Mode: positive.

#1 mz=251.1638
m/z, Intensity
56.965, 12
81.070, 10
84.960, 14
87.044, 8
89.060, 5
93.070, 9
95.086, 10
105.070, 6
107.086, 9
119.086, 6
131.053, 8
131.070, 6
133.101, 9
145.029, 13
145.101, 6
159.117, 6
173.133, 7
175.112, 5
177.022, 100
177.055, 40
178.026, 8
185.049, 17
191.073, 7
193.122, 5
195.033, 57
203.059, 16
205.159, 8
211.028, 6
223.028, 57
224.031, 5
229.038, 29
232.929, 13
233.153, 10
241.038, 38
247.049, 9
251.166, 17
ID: Composition C15H23O3+; not identified further. A better scan would help confirm this. Some main peaks are unassigned, so the spectrum may be mixed. tR 139 s.

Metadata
Source: Homo sapiens
Instrument: Q Exactive
Study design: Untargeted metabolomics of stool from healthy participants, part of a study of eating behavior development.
Run details: extract: ethanol-water (9:1); material: stool; method: C18 RP-UHPLC, Q Exactive, positive mode; clinical group: healthy
Data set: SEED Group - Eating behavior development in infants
